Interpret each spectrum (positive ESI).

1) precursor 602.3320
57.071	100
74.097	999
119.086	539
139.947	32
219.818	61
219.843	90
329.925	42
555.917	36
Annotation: Tentative formulas, best first: C33H48NO9+ (55% of fragment height). If C33H48NO9+: fragment formulas: 119.086 C9H11+, 57.071 C4H9+. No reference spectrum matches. Retention time: 329 s.

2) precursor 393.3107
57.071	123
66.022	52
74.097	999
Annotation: Best ion formula, uncertain: C23H41N2O3+. Retention time: 323 s.
Assigned peaks: m/z 57.071 C4H9+; m/z 74.097 C4H12N+
Ranked candidates for C23H40N2O3 [M+H]+: CCN(CC)C(=O)C(C)C1CCC2(C)CCC(NC(=O)C3CC3)C(C)C2C1O, p=0.12; not listed, p=0.88

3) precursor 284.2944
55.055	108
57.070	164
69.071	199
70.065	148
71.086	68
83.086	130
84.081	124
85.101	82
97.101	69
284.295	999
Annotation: Likely formula C18H37NO ([M+H]+, ion C18H38NO+). Retention time: 323 s.
Assigned peaks: m/z 55.055 C4H7+; m/z 57.070 C4H9+; m/z 69.071 C5H9+; m/z 70.065 C4H8N+; m/z 71.086 C5H11+; m/z 83.086 C6H11+; m/z 84.081 C5H10N+; m/z 85.101 C6H13+; m/z 97.101 C7H13+; m/z 284.295 C18H38NO+ (precursor)
Ranked candidates for C18H37NO [M+H]+: N-octadecylidenehydroxylamine, CCCCCCCCCCCCCCCCCC=NO, p=0.18; not listed, p=0.82

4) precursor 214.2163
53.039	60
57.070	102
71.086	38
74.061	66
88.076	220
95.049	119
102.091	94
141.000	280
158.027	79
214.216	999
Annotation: Likely formula C13H27NO ([M+H]+, ion C13H28NO+). Retention time: 328 s.
Assigned peaks: m/z 53.039 C4H5+; m/z 57.070 C4H9+; m/z 71.086 C5H11+; m/z 74.061 C3H8NO+; m/z 88.076 C4H10NO+; m/z 102.091 C5H12NO+; m/z 214.216 C13H28NO+ (precursor)
Ranked candidates for C13H27NO [M+H]+: Tridecanamide, CCCCCCCCCCCCC(N)=O, p=0.50; not listed, p=0.50

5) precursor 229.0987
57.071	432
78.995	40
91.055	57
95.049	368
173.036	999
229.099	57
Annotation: Likely formula C11H17O3P ([M+H]+, ion C11H18O3P+). Retention time: 327 s.
Assigned peaks: m/z 57.071 C4H9+; m/z 91.055 C7H7+; m/z 173.036 C7H10O3P+ loss of C4H8; m/z 229.099 C11H18O3P+ (precursor)
Ranked candidates for C11H17O3P [M+H]+: (4-tert-butylphenoxy)-methylphosphinic acid, CC(C)(C)c1ccc(OP(C)(=O)O)cc1, p=0.10; [butoxy(methyl)phosphoryl]oxybenzene, CCCCOP(C)(=O)Oc1ccccc1, p=0.05; not listed, p=0.85

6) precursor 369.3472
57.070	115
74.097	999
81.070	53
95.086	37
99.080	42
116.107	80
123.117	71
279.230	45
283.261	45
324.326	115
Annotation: Best ion formula, uncertain: C22H45N2O2+. Retention time: 322 s.
Assigned peaks: m/z 57.070 C4H9+; m/z 74.097 C4H12N+; m/z 81.070 C6H9+; m/z 99.080 C6H11O+; m/z 116.107 C6H14NO+; m/z 123.117 C9H15+

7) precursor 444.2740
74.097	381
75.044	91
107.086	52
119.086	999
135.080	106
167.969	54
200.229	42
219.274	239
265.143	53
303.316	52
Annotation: Tentative formulas, best first: C26H38NO5+ (50% of fragment height). If C26H38NO5+: main product ions: 135.080 C9H11O+, 119.086 C9H11+, 107.086 C8H11+, 75.044 C3H7O2+, 74.097 C4H12N+. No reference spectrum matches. Retention time: 327 s.

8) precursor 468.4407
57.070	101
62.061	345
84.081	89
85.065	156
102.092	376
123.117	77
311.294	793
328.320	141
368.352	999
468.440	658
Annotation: Ion formula C29H58NO3+; adduct and structure open. Retention time: 327 s.

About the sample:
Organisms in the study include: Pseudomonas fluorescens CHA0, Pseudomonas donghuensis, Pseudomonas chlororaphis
Instrument: Q Exactive HF
Preparation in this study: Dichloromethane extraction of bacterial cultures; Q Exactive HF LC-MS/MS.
This injection: extract: dichloromethane
Study: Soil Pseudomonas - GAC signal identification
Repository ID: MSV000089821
